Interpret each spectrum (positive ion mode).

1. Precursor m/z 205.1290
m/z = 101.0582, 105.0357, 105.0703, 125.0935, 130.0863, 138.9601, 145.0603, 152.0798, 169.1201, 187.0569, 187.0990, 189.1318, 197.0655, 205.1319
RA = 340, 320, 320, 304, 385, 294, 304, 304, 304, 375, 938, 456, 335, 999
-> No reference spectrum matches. No confident formula. Small ions: 145.0603 C5H9N2O3+. Eluted at 2.5 min.

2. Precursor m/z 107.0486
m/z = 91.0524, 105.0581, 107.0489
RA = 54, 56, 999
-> Tentative composition C7H7O+. May be an in-source fragment. Eluted at 3.2 min.

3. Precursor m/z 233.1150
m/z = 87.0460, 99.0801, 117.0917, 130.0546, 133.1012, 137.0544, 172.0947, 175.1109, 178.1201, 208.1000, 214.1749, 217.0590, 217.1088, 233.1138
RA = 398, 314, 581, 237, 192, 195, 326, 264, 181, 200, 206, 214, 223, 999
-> Tentative composition C12H18NaO3+. Some main peaks are unassigned, so the spectrum may be mixed. Eluted at 3.7 min.

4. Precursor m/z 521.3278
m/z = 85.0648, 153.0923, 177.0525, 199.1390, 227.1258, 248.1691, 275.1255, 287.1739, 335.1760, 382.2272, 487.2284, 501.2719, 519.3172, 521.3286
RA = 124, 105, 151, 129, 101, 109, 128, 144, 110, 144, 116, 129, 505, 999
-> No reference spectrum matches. No confident formula. Eluted at 4.0 min.

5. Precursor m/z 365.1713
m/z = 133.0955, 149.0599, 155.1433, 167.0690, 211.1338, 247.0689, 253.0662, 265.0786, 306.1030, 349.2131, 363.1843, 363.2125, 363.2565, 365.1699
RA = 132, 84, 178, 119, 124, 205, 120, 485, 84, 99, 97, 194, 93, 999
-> Tentative composition C14H31NaO7P+. Another ion of the same compound would help confirm this. Eluted at 4.7 min.

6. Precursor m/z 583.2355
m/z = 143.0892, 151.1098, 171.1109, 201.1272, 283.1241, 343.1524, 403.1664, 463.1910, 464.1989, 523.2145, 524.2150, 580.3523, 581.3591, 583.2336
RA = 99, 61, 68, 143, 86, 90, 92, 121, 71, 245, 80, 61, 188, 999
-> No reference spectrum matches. No confident formula. Precursor loses C2H4O2 to 523.2145. Eluted at 4.8 min.

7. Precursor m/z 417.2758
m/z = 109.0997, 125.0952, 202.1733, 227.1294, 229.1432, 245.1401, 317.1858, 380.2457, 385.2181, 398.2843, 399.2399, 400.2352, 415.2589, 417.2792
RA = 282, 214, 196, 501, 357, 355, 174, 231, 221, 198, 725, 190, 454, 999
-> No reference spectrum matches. Tentative formulas, best first: C24H37N2O4+ (score 0.13, explains 57%). Eluted at 5.0 min.

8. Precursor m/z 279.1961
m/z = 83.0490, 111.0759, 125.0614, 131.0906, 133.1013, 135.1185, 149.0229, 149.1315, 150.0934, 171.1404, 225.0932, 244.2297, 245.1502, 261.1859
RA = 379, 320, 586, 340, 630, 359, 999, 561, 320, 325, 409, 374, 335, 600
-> The ion is C17H27O3+. Some main peaks are unassigned, so the spectrum may be mixed. Eluted at 5.1 min.

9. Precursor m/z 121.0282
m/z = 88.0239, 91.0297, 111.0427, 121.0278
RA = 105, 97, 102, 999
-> Tentative composition C7H5O2+. May be an in-source fragment. Eluted at 6.6 min.

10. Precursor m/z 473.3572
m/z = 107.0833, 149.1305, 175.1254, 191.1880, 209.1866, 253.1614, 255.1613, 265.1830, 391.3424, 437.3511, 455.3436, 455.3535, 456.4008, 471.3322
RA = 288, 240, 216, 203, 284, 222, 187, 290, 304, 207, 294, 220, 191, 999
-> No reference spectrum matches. No confident formula. Eluted at 7.3 min.

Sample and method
Listed for the study as a whole: Homo sapiens, environmental samples
Mass spectrometer: maXis
Preparation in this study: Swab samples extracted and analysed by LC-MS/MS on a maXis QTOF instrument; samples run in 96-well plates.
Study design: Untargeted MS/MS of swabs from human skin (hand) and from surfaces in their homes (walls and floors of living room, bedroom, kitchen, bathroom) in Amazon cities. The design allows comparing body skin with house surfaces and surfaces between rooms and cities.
Material: house floor surface
Project: Amazon skin and environmental samples
